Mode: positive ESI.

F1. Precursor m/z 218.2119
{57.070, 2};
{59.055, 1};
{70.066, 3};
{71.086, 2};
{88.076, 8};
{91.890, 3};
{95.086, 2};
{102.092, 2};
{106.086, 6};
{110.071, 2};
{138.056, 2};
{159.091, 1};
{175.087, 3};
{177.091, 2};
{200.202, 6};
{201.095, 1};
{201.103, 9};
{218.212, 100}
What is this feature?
Mass differences fit H2O to 200.202. The ion is C12H28NO2+. Class: Fatty Acyls. RT 184 s.

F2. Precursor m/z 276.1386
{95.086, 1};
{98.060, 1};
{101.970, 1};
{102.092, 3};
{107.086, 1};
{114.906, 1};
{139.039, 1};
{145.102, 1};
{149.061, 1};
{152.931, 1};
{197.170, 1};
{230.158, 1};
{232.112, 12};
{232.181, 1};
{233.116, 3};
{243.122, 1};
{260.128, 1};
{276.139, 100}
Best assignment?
Main product ions: 232.112 C17H14N+, 145.102 C11H13+, 98.060 C5H8NO+. Ion formula probably C19H18NO+. RT 188 s.

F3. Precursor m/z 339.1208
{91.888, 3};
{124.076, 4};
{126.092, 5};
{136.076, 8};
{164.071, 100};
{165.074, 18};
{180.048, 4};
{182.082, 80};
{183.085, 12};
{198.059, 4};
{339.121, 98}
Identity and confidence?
The ion is C18H20NaO5+. This ion alone may not settle the call. Much of the strong signal is not assigned to this ion. RT 182 s.

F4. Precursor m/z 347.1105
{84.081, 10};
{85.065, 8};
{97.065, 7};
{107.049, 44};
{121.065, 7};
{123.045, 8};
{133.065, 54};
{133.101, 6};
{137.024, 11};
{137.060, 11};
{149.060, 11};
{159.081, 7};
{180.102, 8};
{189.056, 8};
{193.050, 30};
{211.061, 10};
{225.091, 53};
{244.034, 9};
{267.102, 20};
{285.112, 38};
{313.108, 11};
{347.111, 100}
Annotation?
Low-mass fragments fit 137.060 C8H9O2+, 123.045 C7H7O2+, 107.049 C7H7O+, 85.065 C5H9O+, 84.081 C5H10N+. Often a marker: 84.081 (lysine or pipecolate immonium); isomers are possible. Formula: undetermined. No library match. RT 183 s.

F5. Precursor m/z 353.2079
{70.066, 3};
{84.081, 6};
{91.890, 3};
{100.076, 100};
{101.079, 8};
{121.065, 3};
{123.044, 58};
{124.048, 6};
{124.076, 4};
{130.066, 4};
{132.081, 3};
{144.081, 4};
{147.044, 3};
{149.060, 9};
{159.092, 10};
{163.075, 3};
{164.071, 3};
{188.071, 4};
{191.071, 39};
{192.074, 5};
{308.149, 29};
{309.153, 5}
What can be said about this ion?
Mass differences fit C2H7N to 308.149. Low-mass fragments fit 159.092 C10H11N2+, 123.044 C7H7O2+, 100.076 C5H10NO+, 84.081 C5H10N+. Tentative formulas, best first: C18H29N2O5+ (score 0.31, explains 89%). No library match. RT 175 s.

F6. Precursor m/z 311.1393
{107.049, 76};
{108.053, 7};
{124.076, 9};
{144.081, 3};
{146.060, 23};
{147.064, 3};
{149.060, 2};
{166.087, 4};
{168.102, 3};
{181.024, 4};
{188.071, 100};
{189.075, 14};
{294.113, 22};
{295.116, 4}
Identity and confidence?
Mass differences fit NH3 to 294.113. Fragment formulas: 294.113 C18H16NO3+, 188.071 C11H10NO2+, 146.060 C9H8NO+, 107.049 C7H7O+. Likely formula C18H18N2O3 ([M+H]+, ion C18H19N2O3+). RT 177 s.
Chance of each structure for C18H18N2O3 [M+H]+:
  O=C(O)C(Cc1c[nH]c2ccccc12)NCc1ccc(O)cc1: 14%
  not listed: 86%

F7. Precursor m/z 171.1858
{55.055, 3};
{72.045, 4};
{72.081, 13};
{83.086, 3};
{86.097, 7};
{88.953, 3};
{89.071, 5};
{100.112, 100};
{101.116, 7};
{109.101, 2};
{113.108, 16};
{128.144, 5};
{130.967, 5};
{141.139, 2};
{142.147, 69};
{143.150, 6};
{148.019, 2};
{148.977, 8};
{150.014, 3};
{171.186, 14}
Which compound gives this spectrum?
Likely formula C10H22N2 ([M+H]+, ion C10H23N2+). RT 183 s.
Chance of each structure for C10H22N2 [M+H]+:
  N,N,N',N'-tetraethylethene-1,2-diamine, CCN(C=CN(CC)CC)CC: 17%
  not listed: 83%

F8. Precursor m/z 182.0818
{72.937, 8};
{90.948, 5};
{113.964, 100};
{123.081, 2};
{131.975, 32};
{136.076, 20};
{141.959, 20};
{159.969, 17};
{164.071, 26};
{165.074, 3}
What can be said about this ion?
Mass differences fit H2O to 164.071, CH2O2 to 136.076. Ion formula probably C9H12NO3+. Much of the strong signal is not assigned to this ion. RT 174 s.

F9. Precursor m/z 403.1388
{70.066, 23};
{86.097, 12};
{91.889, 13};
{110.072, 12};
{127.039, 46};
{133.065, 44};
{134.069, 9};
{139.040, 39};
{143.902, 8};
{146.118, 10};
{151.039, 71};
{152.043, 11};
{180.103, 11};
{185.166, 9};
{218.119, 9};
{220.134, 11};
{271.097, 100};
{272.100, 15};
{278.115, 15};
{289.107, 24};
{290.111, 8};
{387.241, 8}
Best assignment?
Mass differences fit C5H8O4 to 271.097. Low-mass fragments fit 139.040 C7H7O3+, 127.039 C6H7O3+, 110.072 C5H8N3+, 86.097 C5H12N+, 70.066 C4H8N+. Often a marker: 70.066 (proline immonium); isomers are possible. Formula: undetermined. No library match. RT 190 s.

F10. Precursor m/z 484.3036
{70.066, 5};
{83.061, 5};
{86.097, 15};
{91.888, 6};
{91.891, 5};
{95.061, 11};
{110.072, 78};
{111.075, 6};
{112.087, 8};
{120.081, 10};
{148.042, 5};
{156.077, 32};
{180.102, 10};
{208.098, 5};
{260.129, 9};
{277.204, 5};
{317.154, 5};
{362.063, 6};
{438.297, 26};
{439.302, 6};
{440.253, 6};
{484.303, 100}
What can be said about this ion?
Ion formula probably C24H42N3O7+. This scan alone may not settle the call. RT 185 s.

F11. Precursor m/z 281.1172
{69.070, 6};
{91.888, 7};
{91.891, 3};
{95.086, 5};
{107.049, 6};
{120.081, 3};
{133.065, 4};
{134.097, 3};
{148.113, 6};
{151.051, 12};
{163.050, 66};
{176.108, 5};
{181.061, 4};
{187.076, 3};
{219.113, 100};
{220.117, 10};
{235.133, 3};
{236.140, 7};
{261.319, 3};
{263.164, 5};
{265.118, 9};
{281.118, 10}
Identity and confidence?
The ion is C18H17O3+. This scan alone may not settle the call. Much of the strong signal is not assigned to this ion. RT 184 s.

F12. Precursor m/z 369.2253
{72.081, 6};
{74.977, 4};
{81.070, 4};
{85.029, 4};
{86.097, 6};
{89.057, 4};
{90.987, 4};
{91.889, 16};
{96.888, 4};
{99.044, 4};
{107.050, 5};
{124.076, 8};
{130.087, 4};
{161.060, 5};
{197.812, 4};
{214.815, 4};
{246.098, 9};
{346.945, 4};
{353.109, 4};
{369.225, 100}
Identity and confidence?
Low-mass fragments fit 130.087 C6H12NO2+, 124.076 C7H10NO+, 107.050 C7H7O+, 86.097 C5H12N+, 72.081 C4H10N+. Often a marker: 86.097 (leucine or isoleucine immonium); isomers are possible. Formula: undetermined. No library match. RT 189 s.

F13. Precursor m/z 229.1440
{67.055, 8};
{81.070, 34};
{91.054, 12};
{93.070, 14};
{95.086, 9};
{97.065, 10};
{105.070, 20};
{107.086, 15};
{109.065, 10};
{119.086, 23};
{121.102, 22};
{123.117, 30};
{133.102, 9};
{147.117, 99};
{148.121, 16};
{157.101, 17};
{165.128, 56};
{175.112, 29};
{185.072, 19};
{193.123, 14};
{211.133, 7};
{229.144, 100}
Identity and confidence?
Mass differences fit 2 H2O to 193.123, 3 H2O to 175.112, CH2O2 + H2O to 165.128. Fragment formulas: 165.128 C11H17O+, 147.117 C11H15+, 123.117 C9H15+, 81.070 C6H9+. Probably FA 12:2;O2, C12H20O4, as [M+H]+. RT 185 s.

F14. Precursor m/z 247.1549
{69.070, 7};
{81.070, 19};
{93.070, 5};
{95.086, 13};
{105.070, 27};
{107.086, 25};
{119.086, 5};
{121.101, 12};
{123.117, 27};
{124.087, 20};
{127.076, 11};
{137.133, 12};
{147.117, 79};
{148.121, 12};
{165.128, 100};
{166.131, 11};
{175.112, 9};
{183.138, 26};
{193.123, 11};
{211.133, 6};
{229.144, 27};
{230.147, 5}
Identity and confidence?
Mass differences fit H2O to 229.144, 3 H2O to 193.123, CH2O2 + H2O to 183.138. Main product ions: 165.128 C11H17O+, 147.117 C11H15+, 123.117 C9H15+. [M+H]+ of C12H22O5; a weak lead is 5-hydroxydodecanedioic acid, O=C(O)CCCCCCC(O)CCCC(=O)O or something close to it. RT 191 s.
Chance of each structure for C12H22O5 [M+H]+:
  3-hydroxydodecanedioic acid, O=C(O)CCCCCCCCC(O)CC(=O)O: 10%
  5-hydroxydodecanedioic acid, O=C(O)CCCCCCC(O)CCCC(=O)O: 4%
  2-hydroxydodecanedioic acid, O=C(O)CCCCCCCCCC(O)C(=O)O: 4%
  not listed: 82%

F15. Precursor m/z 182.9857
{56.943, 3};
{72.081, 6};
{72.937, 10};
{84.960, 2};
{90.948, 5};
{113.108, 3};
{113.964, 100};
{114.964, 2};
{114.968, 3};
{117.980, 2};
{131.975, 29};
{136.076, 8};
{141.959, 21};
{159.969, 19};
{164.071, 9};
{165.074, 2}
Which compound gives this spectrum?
Reads as inorganic or metal-containing ion. RT 187 s.

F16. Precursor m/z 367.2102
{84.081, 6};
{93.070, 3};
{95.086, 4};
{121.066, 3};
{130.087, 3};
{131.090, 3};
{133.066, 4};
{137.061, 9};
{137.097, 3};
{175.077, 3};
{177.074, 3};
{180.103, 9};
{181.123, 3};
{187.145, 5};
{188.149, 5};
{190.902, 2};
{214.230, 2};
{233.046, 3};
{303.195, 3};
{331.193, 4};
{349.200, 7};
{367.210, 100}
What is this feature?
Mass differences fit H2O to 349.200, CH2O2 + H2O to 303.195. Low-mass fragments fit 137.061 C8H9O2+, 130.087 C6H12NO2+, 121.066 C8H9O+, 95.086 C7H11+, 84.081 C5H10N+. Often a marker: 84.081 (lysine or pipecolate immonium); isomers are possible. Formula: undetermined. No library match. RT 189 s.

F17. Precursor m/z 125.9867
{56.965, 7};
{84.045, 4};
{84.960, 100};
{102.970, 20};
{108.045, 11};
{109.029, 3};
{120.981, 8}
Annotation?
Likely calcium adduct ion: CaC3H4NO2+. RT 175 s.

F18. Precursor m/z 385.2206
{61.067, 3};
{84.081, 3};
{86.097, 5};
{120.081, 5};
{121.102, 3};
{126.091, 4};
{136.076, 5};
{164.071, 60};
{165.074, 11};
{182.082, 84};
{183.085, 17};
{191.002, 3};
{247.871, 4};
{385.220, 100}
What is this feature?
Ion formula probably C18H34NaO7+. This ion alone may not settle the call. Much of the strong signal is not assigned to this ion. RT 186 s.

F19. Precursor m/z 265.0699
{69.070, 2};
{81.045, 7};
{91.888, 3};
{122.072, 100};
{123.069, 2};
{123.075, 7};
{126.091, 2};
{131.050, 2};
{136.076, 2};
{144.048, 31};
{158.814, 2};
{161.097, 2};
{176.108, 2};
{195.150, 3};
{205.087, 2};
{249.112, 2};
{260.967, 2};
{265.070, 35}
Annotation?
[M+Na]+ of C12H10N4O2, probably lumichrome, Cc1cc2nc3[nH]c(=O)[nH]c(=O)c3nc2cc1C. Class: Pteridines and derivatives. This ion alone may not settle the call. RT 181 s.

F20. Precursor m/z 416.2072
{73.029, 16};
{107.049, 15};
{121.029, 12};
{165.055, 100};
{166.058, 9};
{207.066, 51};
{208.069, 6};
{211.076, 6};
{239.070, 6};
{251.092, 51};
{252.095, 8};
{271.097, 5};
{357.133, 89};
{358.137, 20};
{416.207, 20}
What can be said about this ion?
Mass differences fit C3H9N to 357.133. Ion formula probably C23H30NO6+. RT 180 s.

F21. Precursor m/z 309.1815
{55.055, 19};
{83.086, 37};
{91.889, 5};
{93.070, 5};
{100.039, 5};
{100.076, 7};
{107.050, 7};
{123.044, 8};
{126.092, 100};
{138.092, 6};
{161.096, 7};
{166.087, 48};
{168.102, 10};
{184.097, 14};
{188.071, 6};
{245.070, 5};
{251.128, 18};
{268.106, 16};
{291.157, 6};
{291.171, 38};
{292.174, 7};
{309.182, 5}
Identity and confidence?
Mass differences fit H2O to 291.171. Ion formula probably C16H25N2O4+. This scan alone may not settle the call. RT 181 s.

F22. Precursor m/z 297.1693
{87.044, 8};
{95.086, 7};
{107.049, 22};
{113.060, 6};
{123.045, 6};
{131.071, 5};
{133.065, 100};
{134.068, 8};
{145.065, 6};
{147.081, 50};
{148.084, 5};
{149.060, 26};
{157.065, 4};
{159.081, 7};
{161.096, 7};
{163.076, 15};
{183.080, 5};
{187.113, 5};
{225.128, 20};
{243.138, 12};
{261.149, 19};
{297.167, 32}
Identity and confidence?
Mass differences fit 2 H2O to 261.149, 3 H2O to 243.138. Ion formula probably C16H25O5+. This scan alone may not settle the call. RT 187 s.
Chance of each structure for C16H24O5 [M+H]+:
  3,4-dimethyl-5-carboxybutyl-2-furanpentanoic acid, Cc1c(CCCCC(=O)O)oc(CCCCC(=O)O)c1C: 15%
  CC1CCC2C(C)C(=O)OC3OC4(C)CCC1C32COO4: 6%
  CC1CCC2C(C)C(=O)OC3OC4(C)CCCC1C32OO4: 3%
  not listed: 76%

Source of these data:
Source: Homo sapiens
Acquired on: Q Exactive
Preparation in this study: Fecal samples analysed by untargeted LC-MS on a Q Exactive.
Material: feces
Clinical group: inflammatory bowel disease
Title: IBD Stool Samples Metabolomics
